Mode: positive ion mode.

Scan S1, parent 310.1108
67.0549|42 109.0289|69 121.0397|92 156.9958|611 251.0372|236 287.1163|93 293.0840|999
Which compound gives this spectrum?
[M+NH4]+ of C15H16O4S; best candidate, uncertain: 4-((4-Isopropoxyphenyl)sulfonyl)phenol, CC(C)Oc1ccc(S(=O)(=O)c2ccc(O)cc2)cc1. Likely class: Benzene and substituted derivatives. Confidence 0.60. RT 5.0 min.
Possible structures for C15H16O4S [M+NH4]+ (probability): 4-((4-Isopropoxyphenyl)sulfonyl)phenol, CC(C)Oc1ccc(S(=O)(=O)c2ccc(O)cc2)cc1: 60%; not listed: 40%
Peaks: 293.0840 C15H17O4S+ loss of NH3; 251.0372 C12H11O4S+ loss of C3H9N; 156.9958 C6H5O3S+; 109.0289 C6H5O2+; 67.0549 C5H7+

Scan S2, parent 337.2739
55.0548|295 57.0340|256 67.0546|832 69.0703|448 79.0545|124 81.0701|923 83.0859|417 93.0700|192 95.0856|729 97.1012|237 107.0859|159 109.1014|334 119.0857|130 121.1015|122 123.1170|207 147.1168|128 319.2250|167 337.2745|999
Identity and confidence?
A weak lead: MG 18:2, C21H38O4, [M+H-H2O]+. Confidence 0.70. RT 5.1 min.
Peaks: 337.2745 C21H37O3+ (precursor); 147.1168 C11H15+; 123.1170 C9H15+; 121.1015 C9H13+; 119.0857 C9H11+; 109.1014 C8H13+; 107.0859 C8H11+; 97.1012 C7H13+; 95.0856 C7H11+; 93.0700 C7H9+; 83.0859 C6H11+; 81.0701 C6H9+; 79.0545 C6H7+; 69.0703 C5H9+; 67.0546 C5H7+; 57.0340 C3H5O+; 55.0548 C4H7+

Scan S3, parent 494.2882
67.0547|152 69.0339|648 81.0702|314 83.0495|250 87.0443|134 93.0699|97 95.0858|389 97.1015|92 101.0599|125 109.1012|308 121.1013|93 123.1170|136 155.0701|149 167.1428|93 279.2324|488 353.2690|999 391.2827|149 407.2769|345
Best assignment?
Losses from the precursor: C2H8NO4P to 353.2690. Fragments with one fitting formula: 167.1428 C11H19O+, 155.0701 C8H11O3+, 123.1170 C9H15+, 121.1013 C9H13+, 109.1012 C8H13+, 101.0599 C5H9O2+, 97.1015 C7H13+, 95.0858 C7H11+, 93.0699 C7H9+, 87.0443 C4H7O2+, 83.0495 C5H7O+, 81.0702 C6H9+, 69.0339 C4H5O+, 67.0547 C5H7+. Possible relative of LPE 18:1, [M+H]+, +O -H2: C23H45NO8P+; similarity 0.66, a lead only. RT 5.2 min.

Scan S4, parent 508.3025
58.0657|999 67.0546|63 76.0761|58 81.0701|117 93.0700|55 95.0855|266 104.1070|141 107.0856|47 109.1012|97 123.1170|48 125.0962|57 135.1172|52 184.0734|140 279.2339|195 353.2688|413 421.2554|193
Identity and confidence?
Likely formula C24H46NO8P ([M+H]+, ion C24H47NO8P+). Likely class: Glycerophospholipids. A better scan would help confirm this. Confidence 0.76. RT 5.3 min.
Peaks: 353.2688 C21H37O4+; 184.0734 C5H15NO4P+; 135.1172 C10H15+; 125.0962 C8H13O+; 123.1170 C9H15+; 109.1012 C8H13+; 107.0856 C8H11+; 104.1070 C5H14NO+; 95.0855 C7H11+; 93.0700 C7H9+; 81.0701 C6H9+; 76.0761 C3H10NO+; 67.0546 C5H7+; 58.0657 C3H8N+

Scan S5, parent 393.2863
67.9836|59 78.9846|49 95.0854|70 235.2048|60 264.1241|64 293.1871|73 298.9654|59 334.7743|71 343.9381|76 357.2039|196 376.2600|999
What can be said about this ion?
Ion formula probably C21H37N4O3+. Confidence 0.86. RT 5.4 min.
Peaks: 376.2600 C21H34N3O3+ loss of NH3; 95.0854 C7H11+

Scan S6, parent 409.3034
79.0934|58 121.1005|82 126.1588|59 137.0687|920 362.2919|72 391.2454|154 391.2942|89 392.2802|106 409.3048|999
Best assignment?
Likely formula C21H42N2O4 ([M+Na]+, ion C21H42N2NaO4+). A better scan would help confirm this. Confidence 0.92. RT 5.5 min.
Peaks: 409.3048 C21H42N2NaO4+ (precursor); 391.2942 C21H40N2NaO3+ loss of H2O; 137.0687 C5H10N2NaO+; 121.1005 C9H13+

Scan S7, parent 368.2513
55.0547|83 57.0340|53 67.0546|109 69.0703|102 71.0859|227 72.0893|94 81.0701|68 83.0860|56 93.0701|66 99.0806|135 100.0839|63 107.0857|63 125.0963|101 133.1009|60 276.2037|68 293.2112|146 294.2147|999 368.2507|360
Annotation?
Ion formula probably C21H35O5+. The selected precursor is its M+1 isotope peak. RT 5.6 min.

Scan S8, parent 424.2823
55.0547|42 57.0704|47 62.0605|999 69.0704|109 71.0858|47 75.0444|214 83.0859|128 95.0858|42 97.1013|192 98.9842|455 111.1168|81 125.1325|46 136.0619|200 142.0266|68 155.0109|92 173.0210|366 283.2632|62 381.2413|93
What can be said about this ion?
A weak lead: LPE O-15:1, C20H42NO6P, [M+H]+. Confidence 0.64. RT 5.7 min.
Peaks: 381.2413 C18H38O6P+ loss of C2H5N; 283.2632 C18H35O2+; 173.0210 C3H10O6P+; 155.0109 C3H8O5P+; 142.0266 C2H9NO4P+; 125.1325 C9H17+; 111.1168 C8H15+; 98.9842 H4O4P+; 97.1013 C7H13+; 95.0858 C7H11+; 83.0859 C6H11+; 75.0444 C3H7O2+; 71.0858 C5H11+; 69.0704 C5H9+; 62.0605 C2H8NO+; 57.0704 C4H9+; 55.0547 C4H7+

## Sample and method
Source given for the study: environmental samples
Instrument: Q Exactive
Sample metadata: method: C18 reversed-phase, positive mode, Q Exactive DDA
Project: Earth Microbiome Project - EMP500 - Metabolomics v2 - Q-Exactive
